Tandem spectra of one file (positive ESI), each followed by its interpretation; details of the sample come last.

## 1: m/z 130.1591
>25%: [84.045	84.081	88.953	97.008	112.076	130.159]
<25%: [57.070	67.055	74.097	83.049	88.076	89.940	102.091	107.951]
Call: Mass differences fit C4H8 to 74.097. Assigned ions: 74.097 C4H12N+, 57.070 C4H9+. Tentative composition C8H20N+. Some main peaks are unassigned, so the spectrum may be mixed. RT 1.1 min.

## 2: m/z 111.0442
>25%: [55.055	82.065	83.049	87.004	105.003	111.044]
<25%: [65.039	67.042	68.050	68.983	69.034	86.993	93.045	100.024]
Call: Mass differences fit CO to 83.049, C2H2O to 69.034, CH2O2 to 65.039. Peaks explained: 83.049 C5H7O+, 65.039 C5H5+, 55.055 C4H7+. Ion C6H7O2+, likely [M+H]+ of C6H6O2; structure open. RT 1.1 min.

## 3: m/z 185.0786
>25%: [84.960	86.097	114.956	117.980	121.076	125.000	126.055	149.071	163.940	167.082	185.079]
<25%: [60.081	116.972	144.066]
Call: By mass alone: 144.066 C6H10NO3+, 126.055 C6H8NO2+, 121.076 C7H9N2+. RT 1.1 min.

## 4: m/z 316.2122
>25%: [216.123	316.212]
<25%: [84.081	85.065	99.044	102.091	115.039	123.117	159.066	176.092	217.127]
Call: Fragments: 216.123 C10H18NO4+, 176.092 C7H14NO4+, 159.066 C7H11O4+. [M+H]+ of C16H29NO5; best candidate, uncertain: COC(=O)CCC(=O)OCCN1C(C)(C)CC(O)CC1(C)C. RT 1.1 min.
Possible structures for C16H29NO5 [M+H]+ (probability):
COC(=O)CCC(=O)OCCN1C(C)(C)CC(O)CC1(C)C 0.64
C=C(CC(=O)OC)OOCCN1C(C)(C)CC(O)CC1(C)C 0.06
COC(=O)CCC(=O)OCCN1C(C)(C)CCC(O)C1(C)C 0.03
not listed 0.27

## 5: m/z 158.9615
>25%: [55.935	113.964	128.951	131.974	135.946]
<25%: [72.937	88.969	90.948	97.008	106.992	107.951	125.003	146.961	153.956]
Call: Reads as inorganic or metal-containing ion. RT 1.2 min.

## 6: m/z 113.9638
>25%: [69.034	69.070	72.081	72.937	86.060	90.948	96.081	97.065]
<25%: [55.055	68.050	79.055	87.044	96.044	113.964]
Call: Reads as iron adduct ion (FeC2H4NO+). This scan alone may not settle the call. RT 1.2 min.

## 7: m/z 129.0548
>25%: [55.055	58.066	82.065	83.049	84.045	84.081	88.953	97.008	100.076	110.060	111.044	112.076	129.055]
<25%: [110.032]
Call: Mass differences fit H2O to 111.044, CH2O2 to 83.049, C2H2O3 to 55.055. By mass alone: 111.044 C6H7O2+, 84.045 C4H6NO+, 83.049 C5H7O+. Commonly read as 84.045 (glutamate or glutamine fragment), though other structures fit. RT 1.2 min.

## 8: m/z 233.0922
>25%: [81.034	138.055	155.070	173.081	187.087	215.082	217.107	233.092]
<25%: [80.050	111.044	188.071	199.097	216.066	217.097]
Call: Mass differences fit NH3 to 216.066, H2O to 215.082, CH3NO to 188.071, CH2O2 to 187.087. Fragment formulas: 215.082 C12H11N2O2+, 81.034 C5H5O+. Composition C12H13N2O3+; not identified further. RT 1.2 min.

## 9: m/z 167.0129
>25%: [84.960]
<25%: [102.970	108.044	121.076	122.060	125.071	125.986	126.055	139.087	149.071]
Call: Reads as calcium adduct ion (CaC5H7N2O2+). RT 1.2 min.

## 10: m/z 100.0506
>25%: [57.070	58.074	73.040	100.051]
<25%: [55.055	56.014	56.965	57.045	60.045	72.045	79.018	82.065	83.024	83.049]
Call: Mass differences fit HCN to 73.040, HNCO to 57.045. Peaks explained: 83.024 C3H3N2O+, 73.040 C2H5N2O+, 60.045 C2H6NO+, 57.045 C2H5N2+, 56.014 C2H2NO+. Ion C3H6N3O+, likely [M+H]+ of C3H5N3O; structure open. RT 1.2 min.

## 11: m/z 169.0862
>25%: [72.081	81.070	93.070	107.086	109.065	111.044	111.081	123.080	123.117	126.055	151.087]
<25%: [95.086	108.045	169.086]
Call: Mass differences fit CH2O2 to 123.080, C2H4O2 to 109.065, C2H2O3 to 95.086. Peaks explained: 111.044 C6H7O2+, 109.065 C7H9O+, 81.070 C6H9+. Ion C9H13O3+, likely [M+H]+ of C9H12O3; structure open. RT 1.2 min.

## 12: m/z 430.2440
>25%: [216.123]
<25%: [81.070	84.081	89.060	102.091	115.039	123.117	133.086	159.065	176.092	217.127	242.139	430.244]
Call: [M+H]+ of C21H35NO8, probably COC(=O)CCC(=O)OCCN1C(C)(C)CC(OC(=O)CCC(=O)OC)CC1(C)C. RT 1.2 min.
Possible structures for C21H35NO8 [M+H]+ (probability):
COC(=O)CCC(=O)OCCN1C(C)(C)CC(OC(=O)CCC(=O)OC)CC1(C)C 0.77
not listed 0.23

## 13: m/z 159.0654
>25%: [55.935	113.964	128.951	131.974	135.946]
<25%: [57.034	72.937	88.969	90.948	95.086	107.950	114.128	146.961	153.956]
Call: Composition C7H11O4+; not identified further. Possibly formed in the source. Some main peaks are unassigned, so the spectrum may be mixed. RT 1.2 min.

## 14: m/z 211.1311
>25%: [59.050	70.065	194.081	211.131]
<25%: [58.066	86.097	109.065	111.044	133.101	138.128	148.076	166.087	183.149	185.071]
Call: By mass alone: 166.087 C9H12NO2+, 109.065 C7H9O+, 86.097 C5H12N+. Commonly read as 86.097 (leucine or isoleucine immonium), though other structures fit. RT 1.2 min.

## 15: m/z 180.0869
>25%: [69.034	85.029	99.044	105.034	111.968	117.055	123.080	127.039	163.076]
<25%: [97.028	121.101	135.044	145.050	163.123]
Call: Mass differences fit H2O + NH3 to 145.050. Assigned ions: 117.055 C5H9O3+, 85.029 C4H5O2+. Ion C6H14NO5+, likely [M+NH4]+ of C6H10O5; structure open. Some main peaks are unassigned, so the spectrum may be mixed. RT 1.3 min.

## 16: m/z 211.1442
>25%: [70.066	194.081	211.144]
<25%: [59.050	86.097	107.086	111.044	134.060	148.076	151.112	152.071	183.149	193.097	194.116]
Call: Mass differences fit CO to 183.149, C3H9N to 152.071. Assigned ions: 148.076 C9H10NO+, 70.066 C4H8N+. Tentative composition C11H19N2O2+. RT 1.3 min.

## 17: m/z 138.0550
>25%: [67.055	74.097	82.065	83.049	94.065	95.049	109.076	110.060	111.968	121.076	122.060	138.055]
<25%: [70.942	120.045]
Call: Mass differences fit H2O to 120.045, CO to 110.060, HNCO to 95.049, CO2 to 94.065. Main product ions: 110.060 C6H8NO+, 95.049 C6H7O+, 94.065 C6H8N+, 83.049 C5H7O+, 82.065 C5H8N+, 67.055 C5H7+. Composition C7H8NO2+; not identified further. RT 1.3 min.

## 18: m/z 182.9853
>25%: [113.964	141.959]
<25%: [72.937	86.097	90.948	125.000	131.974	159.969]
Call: Reads as inorganic or metal-containing ion. RT 1.3 min.

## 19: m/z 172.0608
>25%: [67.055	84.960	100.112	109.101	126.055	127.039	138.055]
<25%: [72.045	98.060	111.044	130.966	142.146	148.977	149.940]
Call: Mass differences fit CH3NO to 127.039, CH2O2 to 126.055, C2H2O3 to 98.060. Composition C7H10NO4+; not identified further. This scan alone may not settle the call. RT 1.3 min.

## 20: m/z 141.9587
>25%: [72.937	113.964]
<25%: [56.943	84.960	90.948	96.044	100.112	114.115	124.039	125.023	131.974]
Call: Reads as inorganic or metal-containing ion. RT 1.4 min.

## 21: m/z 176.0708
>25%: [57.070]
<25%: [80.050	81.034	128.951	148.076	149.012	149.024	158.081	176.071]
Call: Tentative composition C10H10NO2+. Possibly formed in the source. RT 1.4 min.

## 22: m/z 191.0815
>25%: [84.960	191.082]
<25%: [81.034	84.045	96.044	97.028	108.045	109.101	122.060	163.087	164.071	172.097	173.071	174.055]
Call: Mass differences fit NH3 to 174.055, H2O to 173.071, HCN to 164.071, CO to 163.087. Composition C10H11N2O2+; not identified further. This scan alone may not settle the call. RT 1.5 min.

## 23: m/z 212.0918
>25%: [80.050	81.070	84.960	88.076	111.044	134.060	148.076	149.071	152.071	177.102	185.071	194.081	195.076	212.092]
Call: Mass differences fit H2O to 194.081, C2H4O2 to 152.071, CH2O2 + H2O to 148.076, C5H8O4 to 80.050. By mass alone: 111.044 C6H7O2+, 88.076 C4H10NO+, 80.050 C5H6N+. RT 1.5 min.

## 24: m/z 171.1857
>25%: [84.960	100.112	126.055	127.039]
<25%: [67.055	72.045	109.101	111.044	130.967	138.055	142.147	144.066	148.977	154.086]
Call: Main product ions: 100.112 C6H14N+, 67.055 C5H7+. Ion C10H23N2+, likely [M+H]+ of C10H22N2; structure open. Some main peaks are unassigned, so the spectrum may be mixed. RT 1.5 min.

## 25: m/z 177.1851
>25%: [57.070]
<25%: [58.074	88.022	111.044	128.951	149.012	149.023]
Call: Tentative composition C10H25O2+. RT 1.5 min.
Possible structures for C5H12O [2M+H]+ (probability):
Methyl tert-butyl ether, COC(C)(C)C 0.30
not listed 0.70

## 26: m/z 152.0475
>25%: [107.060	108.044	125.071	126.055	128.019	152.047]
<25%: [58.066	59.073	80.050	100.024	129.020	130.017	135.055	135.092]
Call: By mass alone: 108.044 C6H6NO+, 80.050 C5H6N+, 58.066 C3H8N+. RT 1.5 min.

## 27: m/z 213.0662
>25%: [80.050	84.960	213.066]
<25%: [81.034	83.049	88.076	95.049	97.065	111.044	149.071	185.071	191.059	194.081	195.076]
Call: Mass differences fit CO to 185.071. Composition C12H9N2O2+; not identified further. This scan alone may not settle the call. RT 1.5 min.

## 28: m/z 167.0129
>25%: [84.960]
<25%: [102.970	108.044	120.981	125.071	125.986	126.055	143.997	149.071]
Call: Reads as calcium adduct ion (CaC5H7N2O2+). RT 1.6 min.

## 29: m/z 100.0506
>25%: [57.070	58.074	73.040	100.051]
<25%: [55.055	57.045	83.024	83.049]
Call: Mass differences fit HCN to 73.040, HNCO to 57.045. Main product ions: 83.024 C3H3N2O+, 73.040 C2H5N2O+, 57.045 C2H5N2+. Ion C3H6N3O+, likely [M+H]+ of C3H5N3O; structure open. Some main peaks are unassigned, so the spectrum may be mixed. RT 1.6 min.

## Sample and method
Source: Homo sapiens
Acquired on: Q Exactive
Material: human milk
